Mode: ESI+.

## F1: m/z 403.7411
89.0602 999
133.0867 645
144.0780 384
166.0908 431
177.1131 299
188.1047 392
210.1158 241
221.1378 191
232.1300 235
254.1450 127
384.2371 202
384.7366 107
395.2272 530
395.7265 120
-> By mass alone: 133.0867 C6H13O3+, 89.0602 C4H9O2+. No formula scored well. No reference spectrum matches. Retention time: 3.4 min.

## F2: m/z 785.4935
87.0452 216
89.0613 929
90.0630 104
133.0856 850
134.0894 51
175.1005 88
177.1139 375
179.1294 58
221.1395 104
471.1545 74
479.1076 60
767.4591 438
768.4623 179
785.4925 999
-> Ion formula probably C34H74NO18+. The selected precursor is its M+1 isotope peak. (p = 0.56). Retention time: 3.4 min.

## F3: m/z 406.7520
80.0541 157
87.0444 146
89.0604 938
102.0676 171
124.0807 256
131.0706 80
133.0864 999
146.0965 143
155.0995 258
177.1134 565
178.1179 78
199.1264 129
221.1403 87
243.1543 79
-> By mass alone: 146.0965 C10H12N+, 133.0864 C6H13O3+, 131.0706 C6H11O3+, 89.0604 C4H9O2+, 87.0444 C4H7O2+. No formula scored well. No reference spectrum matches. Retention time: 3.4 min.

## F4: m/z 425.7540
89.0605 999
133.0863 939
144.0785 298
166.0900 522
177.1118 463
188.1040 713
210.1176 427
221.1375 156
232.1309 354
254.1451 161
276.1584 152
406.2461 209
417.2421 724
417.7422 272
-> By mass alone: 133.0863 C6H13O3+, 89.0605 C4H9O2+. No formula scored well. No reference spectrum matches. Retention time: 3.4 min.

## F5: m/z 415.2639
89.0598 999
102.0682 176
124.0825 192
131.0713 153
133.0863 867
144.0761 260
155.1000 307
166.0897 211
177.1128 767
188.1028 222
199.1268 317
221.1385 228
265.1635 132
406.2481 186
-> By mass alone: 144.0761 C5H10N3O2+, 133.0863 C6H13O3+, 89.0598 C4H9O2+. No formula scored well. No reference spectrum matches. Retention time: 3.5 min.

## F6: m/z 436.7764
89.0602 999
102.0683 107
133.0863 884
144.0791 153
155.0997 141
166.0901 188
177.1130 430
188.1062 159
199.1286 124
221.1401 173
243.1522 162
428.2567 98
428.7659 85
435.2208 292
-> By mass alone: 133.0863 C6H13O3+, 89.0602 C4H9O2+. No formula scored well. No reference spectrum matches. Retention time: 3.5 min.

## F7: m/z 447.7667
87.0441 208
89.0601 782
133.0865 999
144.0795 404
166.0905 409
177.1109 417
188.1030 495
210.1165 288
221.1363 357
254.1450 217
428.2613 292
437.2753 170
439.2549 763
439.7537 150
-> By mass alone: 133.0865 C6H13O3+, 89.0601 C4H9O2+, 87.0441 C4H7O2+. No formula scored well. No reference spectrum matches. Retention time: 3.5 min.

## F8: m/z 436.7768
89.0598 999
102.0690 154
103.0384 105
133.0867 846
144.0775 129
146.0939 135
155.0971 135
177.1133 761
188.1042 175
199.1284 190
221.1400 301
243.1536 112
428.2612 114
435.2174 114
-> By mass alone: 103.0384 C4H7O3+, 89.0598 C4H9O2+. No formula scored well. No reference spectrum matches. Retention time: 3.5 min.

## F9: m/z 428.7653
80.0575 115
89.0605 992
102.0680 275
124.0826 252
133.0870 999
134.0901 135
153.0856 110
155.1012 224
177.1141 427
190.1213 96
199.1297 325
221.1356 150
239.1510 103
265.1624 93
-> By mass alone: 89.0605 C4H9O2+. No formula scored well. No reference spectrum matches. Retention time: 3.5 min.

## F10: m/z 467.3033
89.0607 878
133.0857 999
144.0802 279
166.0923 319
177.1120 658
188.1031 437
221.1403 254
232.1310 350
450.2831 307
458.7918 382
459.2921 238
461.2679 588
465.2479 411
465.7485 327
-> Ion formula probably C26H43O7+. This scan alone may not settle the call. Retention time: 3.5 min.

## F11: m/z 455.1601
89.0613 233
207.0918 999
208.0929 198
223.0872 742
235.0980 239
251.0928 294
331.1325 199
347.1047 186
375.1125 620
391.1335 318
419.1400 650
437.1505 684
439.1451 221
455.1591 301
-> Mass differences fit H2O to 437.1505, 2 H2O to 419.1400. C22H24ClN6O3+; most likely C22H23ClN6O3 as [M+H]+. No structure assigned. (p = 0.88). Retention time: 3.5 min.

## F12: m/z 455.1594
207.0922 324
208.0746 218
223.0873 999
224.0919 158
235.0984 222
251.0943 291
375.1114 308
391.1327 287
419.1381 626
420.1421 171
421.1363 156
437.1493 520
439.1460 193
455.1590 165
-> Mass differences fit H2O to 437.1493, 2 H2O to 419.1381. C22H24ClN6O3+; most likely C22H23ClN6O3 as [M+H]+. No structure assigned. (p = 0.88). Retention time: 3.6 min.

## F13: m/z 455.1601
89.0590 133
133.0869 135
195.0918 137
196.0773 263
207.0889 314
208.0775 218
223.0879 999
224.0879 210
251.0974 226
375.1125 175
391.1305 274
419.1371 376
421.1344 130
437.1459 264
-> Mass differences fit 2 H2O to 419.1371. C22H24ClN6O3+; most likely C22H23ClN6O3 as [M+H]+. No structure assigned. (p = 0.85). Retention time: 3.6 min.

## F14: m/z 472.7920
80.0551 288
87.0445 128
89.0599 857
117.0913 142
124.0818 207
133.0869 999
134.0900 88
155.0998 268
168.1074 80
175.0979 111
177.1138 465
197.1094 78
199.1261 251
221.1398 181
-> By mass alone: 117.0913 C6H13O2+, 89.0599 C4H9O2+, 87.0445 C4H7O2+. No formula scored well. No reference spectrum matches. Retention time: 3.6 min.

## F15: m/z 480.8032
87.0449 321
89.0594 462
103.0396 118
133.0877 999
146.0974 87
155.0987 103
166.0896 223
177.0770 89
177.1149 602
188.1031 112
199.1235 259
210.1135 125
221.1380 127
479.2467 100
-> By mass alone: 103.0396 C4H7O3+, 89.0594 C4H9O2+. No formula scored well. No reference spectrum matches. Retention time: 3.6 min.

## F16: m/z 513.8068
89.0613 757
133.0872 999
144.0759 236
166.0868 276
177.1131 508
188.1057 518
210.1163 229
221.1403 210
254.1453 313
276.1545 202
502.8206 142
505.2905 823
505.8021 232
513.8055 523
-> By mass alone: 166.0868 C9H12NO2+, 144.0759 C5H10N3O2+. No formula scored well. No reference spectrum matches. Retention time: 3.6 min.

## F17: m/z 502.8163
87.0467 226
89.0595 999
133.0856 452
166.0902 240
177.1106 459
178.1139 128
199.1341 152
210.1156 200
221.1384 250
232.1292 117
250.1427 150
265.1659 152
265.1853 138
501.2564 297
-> By mass alone: 89.0595 C4H9O2+. No formula scored well. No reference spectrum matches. Retention time: 3.6 min.

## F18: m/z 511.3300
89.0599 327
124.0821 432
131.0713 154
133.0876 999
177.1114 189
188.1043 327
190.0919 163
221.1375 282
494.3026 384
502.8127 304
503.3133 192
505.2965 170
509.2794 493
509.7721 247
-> Mass differences fit NH3 to 494.3026. By mass alone: 89.0599 C4H9O2+. No formula scored well. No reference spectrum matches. Retention time: 3.6 min.

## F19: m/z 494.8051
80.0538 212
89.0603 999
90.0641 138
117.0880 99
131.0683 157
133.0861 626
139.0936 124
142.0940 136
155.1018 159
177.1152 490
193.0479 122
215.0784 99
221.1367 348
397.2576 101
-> By mass alone: 133.0861 C6H13O3+, 89.0603 C4H9O2+. No formula scored well. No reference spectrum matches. Retention time: 3.6 min.

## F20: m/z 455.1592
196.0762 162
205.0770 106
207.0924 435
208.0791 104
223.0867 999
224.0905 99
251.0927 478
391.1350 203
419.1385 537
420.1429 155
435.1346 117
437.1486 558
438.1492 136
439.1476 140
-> Mass differences fit H2O to 437.1486, 2 H2O to 419.1385. C22H24ClN6O3+; most likely C22H23ClN6O3 as [M+H]+. No structure assigned. (p = 0.87). Retention time: 3.7 min.

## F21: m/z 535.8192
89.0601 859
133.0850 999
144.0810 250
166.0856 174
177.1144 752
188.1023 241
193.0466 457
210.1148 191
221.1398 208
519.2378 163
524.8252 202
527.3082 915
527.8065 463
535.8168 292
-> By mass alone: 144.0810 C10H10N+, 89.0601 C4H9O2+. No formula scored well. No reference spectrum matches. Retention time: 3.7 min.

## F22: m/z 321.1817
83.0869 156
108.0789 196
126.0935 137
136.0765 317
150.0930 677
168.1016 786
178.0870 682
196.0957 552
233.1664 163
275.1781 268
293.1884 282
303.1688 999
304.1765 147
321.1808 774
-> C17H25N2O4+; most likely C17H24N2O4 as [M+H]+. No structure assigned. This scan alone may not settle the call. (p = 0.90). Retention time: 3.7 min.

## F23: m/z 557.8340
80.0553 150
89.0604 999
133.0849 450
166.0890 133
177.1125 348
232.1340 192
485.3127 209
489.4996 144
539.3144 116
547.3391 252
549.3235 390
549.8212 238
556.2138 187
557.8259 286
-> By mass alone: 89.0604 C4H9O2+. No formula scored well. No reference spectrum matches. Retention time: 3.7 min.

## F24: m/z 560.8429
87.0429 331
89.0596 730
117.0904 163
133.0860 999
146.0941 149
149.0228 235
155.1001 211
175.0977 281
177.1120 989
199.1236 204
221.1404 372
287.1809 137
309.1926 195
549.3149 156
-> By mass alone: 133.0860 C6H13O3+, 89.0596 C4H9O2+, 87.0429 C4H7O2+. No formula scored well. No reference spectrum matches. Retention time: 3.7 min.

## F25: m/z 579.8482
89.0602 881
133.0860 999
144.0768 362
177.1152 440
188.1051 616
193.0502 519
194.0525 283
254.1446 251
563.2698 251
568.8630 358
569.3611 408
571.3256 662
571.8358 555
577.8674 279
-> By mass alone: 133.0860 C6H13O3+, 89.0602 C4H9O2+. No formula scored well. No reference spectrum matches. Retention time: 3.7 min.

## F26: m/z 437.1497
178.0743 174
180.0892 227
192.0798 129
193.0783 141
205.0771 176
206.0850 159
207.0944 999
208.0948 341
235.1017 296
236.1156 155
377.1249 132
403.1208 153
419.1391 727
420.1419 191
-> Mass differences fit H2O to 419.1391. Ion formula probably C22H22ClN6O2+. Retention time: 3.8 min.

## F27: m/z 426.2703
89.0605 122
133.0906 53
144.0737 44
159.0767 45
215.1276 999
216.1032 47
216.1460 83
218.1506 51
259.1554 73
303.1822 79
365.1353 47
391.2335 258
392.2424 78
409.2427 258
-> Mass differences fit NH3 to 409.2427, H2O + NH3 to 391.2335. Ion formula probably C19H40NO9+. This scan alone may not settle the call. (p = 0.67). Retention time: 3.8 min.
Possible structures for C19H36O9 [M+NH4]+ (probability): O=C(O)CCCCCCCC(=O)OCCOCCOCCOCCOCCO (in silico): 0.10; other: 0.90

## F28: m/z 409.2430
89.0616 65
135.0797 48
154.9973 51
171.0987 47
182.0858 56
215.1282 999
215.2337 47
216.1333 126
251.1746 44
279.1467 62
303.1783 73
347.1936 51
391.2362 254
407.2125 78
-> Ion formula probably C19H37O9+. This scan alone may not settle the call. (p = 0.69). Retention time: 3.8 min.
Possible structures for C19H36O9 [M+H]+ (probability): O=C(O)CCCCCCCC(=O)OCCOCCOCCOCCOCCO (in silico): 0.12; other: 0.88

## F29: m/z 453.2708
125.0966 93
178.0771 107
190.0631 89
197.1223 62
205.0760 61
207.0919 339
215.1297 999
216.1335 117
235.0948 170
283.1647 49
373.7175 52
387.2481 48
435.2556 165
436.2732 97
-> Ion formula probably C21H41O10+. This scan alone may not settle the call. Retention time: 3.9 min.

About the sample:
Organism: Homo sapiens
Acquired on: maXis impact HD
Extract: 90% ethanol-water
Method: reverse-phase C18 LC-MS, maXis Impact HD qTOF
Material: stool (fecal swab)
Dataset: American Gut Phase 1 - Metabolomics
Repository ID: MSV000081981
